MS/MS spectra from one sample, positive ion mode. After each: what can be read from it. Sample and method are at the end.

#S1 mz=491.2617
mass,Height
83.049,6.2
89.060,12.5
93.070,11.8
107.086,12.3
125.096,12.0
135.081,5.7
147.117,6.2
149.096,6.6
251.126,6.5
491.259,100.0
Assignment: Small ions: 147.117 C11H15+, 135.081 C9H11O+, 125.096 C8H13O+, 107.086 C8H11+, 93.070 C7H9+, 89.060 C4H9O2+, 83.049 C5H7O+. Tentative formulas, best first: C25H40NaO8+ (100% of fragment height). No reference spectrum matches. RT = 4.1 min

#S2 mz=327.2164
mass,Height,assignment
71.050,25.1,C4H7O+
81.070,34.6,C6H9+
89.060,34.5,
95.086,22.5,C7H11+
97.065,27.2,C6H9O+
123.080,44.6,C8H11O+
127.112,44.8,C8H15O+
155.107,26.9,C9H15O2+
163.112,100.0,C11H15O+
249.185,85.3,C16H25O2+ (C2H6O3 lost)
Assignment: Likely formula C18H30O5 ([M+H]+, ion C18H31O5+). RT = 4.1 min

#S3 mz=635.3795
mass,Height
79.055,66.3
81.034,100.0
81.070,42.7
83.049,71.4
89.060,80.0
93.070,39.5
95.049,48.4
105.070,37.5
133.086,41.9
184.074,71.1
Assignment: Small ions: 105.070 C8H9+, 95.049 C6H7O+, 93.070 C7H9+, 89.060 C4H9O2+, 83.049 C5H7O+, 81.070 C6H9+, 81.034 C5H5O+, 79.055 C6H7+. Tentative formulas, best first: C35H55O10+ (100% of fragment height). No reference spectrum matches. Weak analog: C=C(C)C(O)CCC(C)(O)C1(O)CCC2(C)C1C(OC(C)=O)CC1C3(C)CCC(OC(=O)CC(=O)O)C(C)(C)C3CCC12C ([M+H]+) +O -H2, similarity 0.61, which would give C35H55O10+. RT = 4.1 min

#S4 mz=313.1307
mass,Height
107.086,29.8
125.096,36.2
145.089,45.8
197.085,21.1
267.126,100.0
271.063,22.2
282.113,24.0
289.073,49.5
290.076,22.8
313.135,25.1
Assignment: Losses from the precursor: CH2O2 to 267.126. Small ions: 125.096 C8H13O+, 107.086 C8H11+. No formula scored well. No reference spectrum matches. RT = 4.1 min

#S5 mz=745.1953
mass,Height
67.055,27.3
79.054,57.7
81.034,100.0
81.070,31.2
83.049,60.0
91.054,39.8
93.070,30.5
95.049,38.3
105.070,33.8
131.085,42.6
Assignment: Tentative formulas, best first: C35H37O18+ (96% of fragment height). If right, neutral C35H36O18, [M+H]+. If C35H37O18+: assigned ions: 131.085 C10H11+, 105.070 C8H9+, 95.049 C6H7O+, 93.070 C7H9+, 91.054 C7H7+, 83.049 C5H7O+, 81.070 C6H9+, 81.034 C5H5O+, 79.054 C6H7+, 67.055 C5H7+. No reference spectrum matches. RT = 4.1 min

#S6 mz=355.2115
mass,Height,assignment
55.055,29.4,C4H7+
83.086,87.0,C6H11+
97.101,49.0,C7H13+
111.081,52.5,C7H11O+
125.096,68.2,C8H13O+
129.091,29.4,C7H13O2+
139.075,37.6,C8H11O2+
175.097,56.1,C8H15O4+
189.112,51.8,C9H17O4+
355.211,100.0,C19H31O6+ (precursor)
Assignment: Best ion formula, uncertain: C19H31O6+. RT = 4.1 min

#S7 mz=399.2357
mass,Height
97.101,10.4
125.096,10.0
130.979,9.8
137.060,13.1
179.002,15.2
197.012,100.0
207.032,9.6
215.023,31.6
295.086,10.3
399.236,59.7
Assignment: Best ion formula, uncertain: C19H36NaO7+. Some main peaks are unassigned, so the spectrum may be mixed. RT = 4.1 min

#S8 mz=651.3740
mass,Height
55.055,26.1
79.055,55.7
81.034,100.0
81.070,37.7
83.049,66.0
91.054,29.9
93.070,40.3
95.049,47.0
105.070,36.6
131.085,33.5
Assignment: Tentative formulas, best first: C35H55O11+ (100% of fragment height). If C35H55O11+: assigned ions: 131.085 C10H11+, 105.070 C8H9+, 95.049 C6H7O+, 93.070 C7H9+, 91.054 C7H7+, 83.049 C5H7O+, 81.070 C6H9+, 81.034 C5H5O+, 79.055 C6H7+, 55.055 C4H7+. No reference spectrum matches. RT = 4.2 min

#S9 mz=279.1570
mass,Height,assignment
67.055,30.2,C5H7+
81.070,59.3,C6H9+
93.070,34.4,C7H9+
95.086,59.5,C7H11+
107.086,40.6,C8H11+
109.065,29.4,C7H9O+
109.101,32.1,C8H13+
111.080,26.6,C7H11O+
121.101,32.4,C9H13+
279.158,100.0,C14H24NaO4+ (precursor)
Assignment: Best ion formula, uncertain: C14H24NaO4+. RT = 4.2 min

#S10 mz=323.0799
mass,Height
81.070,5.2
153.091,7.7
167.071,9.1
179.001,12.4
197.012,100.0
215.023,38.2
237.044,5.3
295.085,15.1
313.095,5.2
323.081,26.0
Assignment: Reads as metal adduct ion. A better scan would help confirm this. RT = 4.2 min

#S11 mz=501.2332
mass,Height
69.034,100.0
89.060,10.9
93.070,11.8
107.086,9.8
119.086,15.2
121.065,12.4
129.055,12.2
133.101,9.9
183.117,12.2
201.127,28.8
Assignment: Tentative formulas, best first: C24H37O11+ (96% of fragment height). If C24H37O11+: fragment formulas: 201.127 C14H17O+, 183.117 C14H15+, 133.101 C10H13+, 129.055 C6H9O3+, 121.065 C8H9O+, 119.086 C9H11+, 107.086 C8H11+, 93.070 C7H9+, 89.060 C4H9O2+, 69.034 C4H5O+. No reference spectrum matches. RT = 4.2 min

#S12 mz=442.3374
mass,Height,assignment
57.034,6.8,C3H5O+
59.050,100.0,C3H7O+
99.081,2.4,
115.076,3.0,
117.091,34.6,C6H13O2+
125.097,2.6,
149.060,3.3,
175.133,13.0,C9H19O3+
233.175,3.4,
425.313,2.1,
Assignment: Likely PPG (7), CC(O)COC(C)COC(C)COC(C)COC(C)COC(C)COC(C)CO (C21H44O8, [M+NH4]+). Class: Organooxygen compounds. RT = 4.2 min.
Candidates for C21H44O8 [M+NH4]+, with the chance of each: PPG (7), CC(O)COC(C)COC(C)COC(C)COC(C)COC(C)COC(C)CO 0.85 | CC(O)COCC(C)OCC(C)OCC(C)OCC(C)OCC(C)OCC(C)O 0.03 | none of these 0.12

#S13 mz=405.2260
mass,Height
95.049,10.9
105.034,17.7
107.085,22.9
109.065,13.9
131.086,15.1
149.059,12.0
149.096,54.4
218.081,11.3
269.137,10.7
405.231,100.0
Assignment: Small ions: 149.096 C10H13O+, 131.086 C10H11+, 109.065 C7H9O+, 107.085 C8H11+, 95.049 C6H7O+. No formula scored well. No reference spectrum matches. RT = 4.2 min

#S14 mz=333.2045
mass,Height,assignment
105.034,19.8,C7H5O+
109.065,10.8,C7H9O+
135.081,10.8,C9H11O+
149.060,48.8,C9H9O2+
163.028,33.2,
168.101,12.5,
189.128,20.0,C13H17O+
245.033,12.2,
315.196,11.2,C20H27O3+ (H2O lost)
333.205,100.0,C20H29O4+ (precursor)
Assignment: Composition C20H29O4+; not identified further. A better scan would help confirm this. RT = 4.2 min

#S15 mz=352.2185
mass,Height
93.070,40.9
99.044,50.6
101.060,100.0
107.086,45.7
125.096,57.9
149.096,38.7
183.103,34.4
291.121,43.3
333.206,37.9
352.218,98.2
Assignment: Small ions: 149.096 C10H13O+, 125.096 C8H13O+, 107.086 C8H11+, 101.060 C5H9O2+, 99.044 C5H7O2+, 93.070 C7H9+. No formula scored well. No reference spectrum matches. RT = 4.2 min

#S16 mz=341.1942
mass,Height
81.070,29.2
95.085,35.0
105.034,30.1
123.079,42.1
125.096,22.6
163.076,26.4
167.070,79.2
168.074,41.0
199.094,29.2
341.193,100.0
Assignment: Small ions: 125.096 C8H13O+, 95.085 C7H11+, 81.070 C6H9+. No formula scored well. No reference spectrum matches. RT = 4.2 min

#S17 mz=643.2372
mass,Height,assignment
79.055,27.5,C6H7+
81.034,41.2,C5H5O+
83.049,25.9,C5H7O+
91.054,19.5,C7H7+
95.049,21.6,C6H7O+
105.070,20.2,C8H9+
131.086,20.1,C10H11+
167.071,62.5,C9H11O3+
181.050,92.7,C9H9O4+
191.071,100.0,C11H11O3+
Assignment: Likely formula C33H38O13 ([M+H]+, ion C33H39O13+). Class: Furanoid lignans. RT = 4.2 min

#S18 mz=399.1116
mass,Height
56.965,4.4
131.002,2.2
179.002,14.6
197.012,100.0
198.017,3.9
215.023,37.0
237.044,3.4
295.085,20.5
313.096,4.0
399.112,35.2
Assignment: Tentative formulas, best first: C19H19N4O4S+ (96% of fragment height); C18H25O6P2+ (96% of fragment height). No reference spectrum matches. RT = 4.2 min

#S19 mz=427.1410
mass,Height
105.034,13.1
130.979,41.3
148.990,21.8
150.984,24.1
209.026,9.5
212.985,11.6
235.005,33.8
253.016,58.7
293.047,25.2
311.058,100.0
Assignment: Tentative formulas, best first: C20H27O8S+ (91% of fragment height). If right, neutral C20H26O8S, [M+H]+. If C20H27O8S+: fragments: 311.058 C14H15O6S+, 293.047 C14H13O5S+, 253.016 C11H9O5S+, 235.005 C11H7O4S+, 212.985 C8H5O5S+, 209.026 C10H9O3S+, 148.990 C4H5O4S+, 130.979 C4H3O3S+, 105.034 C7H5O+. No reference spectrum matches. RT = 4.2 min

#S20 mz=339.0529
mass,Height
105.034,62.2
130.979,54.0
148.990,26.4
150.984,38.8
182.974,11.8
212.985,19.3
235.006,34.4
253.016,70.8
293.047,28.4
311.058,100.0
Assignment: Likely iron adduct ion: FeC14H19O6+. RT = 4.2 min

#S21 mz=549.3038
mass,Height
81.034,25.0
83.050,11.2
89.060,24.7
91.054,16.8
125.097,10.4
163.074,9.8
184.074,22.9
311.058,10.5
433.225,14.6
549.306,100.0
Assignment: Small ions: 125.097 C8H13O+, 91.054 C7H7+, 89.060 C4H9O2+, 83.050 C5H7O+, 81.034 C5H5O+. No formula scored well. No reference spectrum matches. RT = 4.2 min

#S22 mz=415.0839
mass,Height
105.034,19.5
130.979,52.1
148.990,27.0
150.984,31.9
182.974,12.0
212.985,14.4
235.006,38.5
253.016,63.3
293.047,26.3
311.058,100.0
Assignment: Likely iron adduct ion: FeC17H26NO5Cl+. RT = 4.3 min

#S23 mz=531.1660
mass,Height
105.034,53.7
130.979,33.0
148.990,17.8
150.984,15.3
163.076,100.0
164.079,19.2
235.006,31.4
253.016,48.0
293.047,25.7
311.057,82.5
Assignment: No formula scored well. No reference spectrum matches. RT = 4.3 min

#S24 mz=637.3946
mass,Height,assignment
73.029,45.2,C3H5O2+
79.054,39.1,C6H7+
81.034,61.4,C5H5O+
81.070,26.5,C6H9+
83.049,49.2,C5H7O+
87.044,26.0,C4H7O2+
89.060,100.0,C4H9O2+
95.049,28.2,C6H7O+
131.086,24.9,C10H11+
133.086,58.3,C6H13O3+
Assignment: Best ion formula, uncertain: C33H58NaO10+. This spectrum alone may not be enough to confirm it. RT = 4.3 min

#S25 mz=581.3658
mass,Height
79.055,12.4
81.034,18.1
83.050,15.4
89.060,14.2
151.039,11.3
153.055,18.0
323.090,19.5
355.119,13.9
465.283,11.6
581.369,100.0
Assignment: Small ions: 153.055 C8H9O3+, 89.060 C4H9O2+, 83.050 C5H7O+, 81.034 C5H5O+, 79.055 C6H7+. No formula scored well. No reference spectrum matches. RT = 4.3 min

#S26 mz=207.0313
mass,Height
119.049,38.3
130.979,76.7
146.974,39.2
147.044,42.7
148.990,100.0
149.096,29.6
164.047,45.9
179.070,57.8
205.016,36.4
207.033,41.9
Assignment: Likely iron adduct ion: FeC6H15O4+. A better scan would help confirm this. RT = 4.3 min

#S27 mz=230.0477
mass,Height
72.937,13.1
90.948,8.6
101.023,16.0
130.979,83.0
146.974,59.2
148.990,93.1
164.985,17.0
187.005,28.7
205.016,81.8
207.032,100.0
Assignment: Small ions: 101.023 C4H5O3+. No formula scored well. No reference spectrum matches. RT = 4.3 min

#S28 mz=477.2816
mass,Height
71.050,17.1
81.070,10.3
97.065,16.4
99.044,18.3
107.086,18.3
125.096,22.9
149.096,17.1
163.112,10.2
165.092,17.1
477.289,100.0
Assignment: Tentative formulas, best first: C25H42NaO7+ (100% of fragment height); C22H41N2O9+ (100% of fragment height). If right, neutral C25H42O7, [M+Na]+. If C25H42NaO7+: peaks explained: 165.092 C10H13O2+, 163.112 C11H15O+, 149.096 C10H13O+, 125.096 C8H13O+, 107.086 C8H11+, 99.044 C5H7O2+, 97.065 C6H9O+, 81.070 C6H9+, 71.050 C4H7O+. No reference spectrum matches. RT = 4.3 min

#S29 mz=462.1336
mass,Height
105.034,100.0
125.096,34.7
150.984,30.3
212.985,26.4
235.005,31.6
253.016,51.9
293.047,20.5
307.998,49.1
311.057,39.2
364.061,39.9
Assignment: Small ions: 125.096 C8H13O+. Tentative formulas, best first: C21H24N3O7S+ (100% of fragment height). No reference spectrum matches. RT = 4.3 min

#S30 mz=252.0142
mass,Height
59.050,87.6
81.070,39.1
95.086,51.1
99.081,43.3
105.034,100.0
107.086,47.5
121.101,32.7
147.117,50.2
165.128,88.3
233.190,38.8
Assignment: No formula scored well. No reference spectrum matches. RT = 4.3 min

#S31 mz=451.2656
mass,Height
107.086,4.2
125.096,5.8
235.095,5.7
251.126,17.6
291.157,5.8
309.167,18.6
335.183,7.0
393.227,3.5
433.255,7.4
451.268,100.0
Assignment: Losses from the precursor: H2O to 433.255. Tentative formulas, best first: C23H40NaO7+ (96% of fragment height). If right, neutral C23H40O7, [M+Na]+. If C23H40NaO7+: fragments: 433.255 C23H38NaO6+, 335.183 C17H28NaO5+, 309.167 C15H26NaO5+, 291.157 C15H24NaO4+, 251.126 C12H20NaO4+, 235.095 C11H16NaO4+, 125.096 C8H13O+, 107.086 C8H11+. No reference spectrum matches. RT = 4.3 min

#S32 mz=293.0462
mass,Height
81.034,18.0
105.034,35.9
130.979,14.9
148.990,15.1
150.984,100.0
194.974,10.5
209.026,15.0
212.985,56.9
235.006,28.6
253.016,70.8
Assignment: Likely iron adduct ion: FeC13H17O4+. RT = 4.3 min

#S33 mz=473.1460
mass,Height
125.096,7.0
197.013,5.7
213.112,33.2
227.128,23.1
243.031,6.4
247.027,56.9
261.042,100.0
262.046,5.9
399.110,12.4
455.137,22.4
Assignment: Losses from the precursor: H2O to 455.137. Small ions: 125.096 C8H13O+. Tentative formulas, best first: C20H26N4NaO6S+ (100% of fragment height). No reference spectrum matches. RT = 4.3 min

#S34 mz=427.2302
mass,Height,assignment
97.101,8.1,C7H13+
125.096,9.0,C8H13O+
150.984,10.3,CH4NaO7+
211.094,21.2,C9H16NaO4+
217.144,8.0,C11H21O4+
235.005,9.5,
253.016,23.2,
293.047,11.1,
311.058,23.1,
427.231,100.0,C20H36NaO8+ (precursor)
Assignment: Composition C20H36NaO8+; not identified further. Class: Fatty Acyls. RT = 4.4 min

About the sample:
MS platform: Q Exactive
Method: C18 RP-UHPLC Q Exactive positive
Run type: blank
Data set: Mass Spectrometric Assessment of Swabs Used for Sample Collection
Keywords: Swab, metabolomics, GNPS, feces
